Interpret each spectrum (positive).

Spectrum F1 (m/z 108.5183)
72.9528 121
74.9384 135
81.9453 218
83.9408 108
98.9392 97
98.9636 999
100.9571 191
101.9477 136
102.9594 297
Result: Likely inorganic or metal-containing ion. This scan alone may not settle the call. Estimated probability 0.78. It comes off at 733 s.

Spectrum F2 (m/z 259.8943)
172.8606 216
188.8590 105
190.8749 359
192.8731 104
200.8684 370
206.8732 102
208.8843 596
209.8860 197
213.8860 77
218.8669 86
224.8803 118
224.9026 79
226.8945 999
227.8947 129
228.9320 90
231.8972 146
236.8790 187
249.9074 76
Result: Likely inorganic or metal-containing ion. Estimated probability 0.80. It comes off at 734 s.

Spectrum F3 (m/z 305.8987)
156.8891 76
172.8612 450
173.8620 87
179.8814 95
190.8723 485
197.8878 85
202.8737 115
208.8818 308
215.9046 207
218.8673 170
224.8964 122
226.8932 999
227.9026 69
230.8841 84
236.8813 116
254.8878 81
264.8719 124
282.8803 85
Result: Likely inorganic or metal-containing ion. Estimated probability 0.80. It comes off at 738 s.

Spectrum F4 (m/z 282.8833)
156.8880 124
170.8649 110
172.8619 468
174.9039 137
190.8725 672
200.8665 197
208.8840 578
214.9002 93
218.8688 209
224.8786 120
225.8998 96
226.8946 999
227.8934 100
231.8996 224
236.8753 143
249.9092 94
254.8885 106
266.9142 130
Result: Likely inorganic or metal-containing ion. Estimated probability 0.80. It comes off at 743 s.

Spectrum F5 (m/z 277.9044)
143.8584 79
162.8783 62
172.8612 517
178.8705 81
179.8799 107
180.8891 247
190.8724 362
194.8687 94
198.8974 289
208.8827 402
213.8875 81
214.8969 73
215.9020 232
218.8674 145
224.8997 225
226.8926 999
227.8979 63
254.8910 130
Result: Likely inorganic or metal-containing ion. Estimated probability 0.80. It comes off at 744 s.

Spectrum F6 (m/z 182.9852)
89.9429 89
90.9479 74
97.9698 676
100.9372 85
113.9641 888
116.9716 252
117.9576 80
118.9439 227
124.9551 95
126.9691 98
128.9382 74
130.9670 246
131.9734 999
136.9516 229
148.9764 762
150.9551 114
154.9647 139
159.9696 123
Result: Likely inorganic or metal-containing ion. Estimated probability 0.80. It comes off at 746 s.

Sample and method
Organism: Mus musculus
Instrument: impact
This injection: extract: methanol-water (1:1); health: healthy; material: caecum tissue; method: C18 RP-UHPLC, Bruker Maxis Impact, positive ESI
Data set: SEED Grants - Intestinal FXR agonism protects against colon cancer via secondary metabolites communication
Keywords: SEED Grants, Mouse, GNPS, Metabolomics
Repository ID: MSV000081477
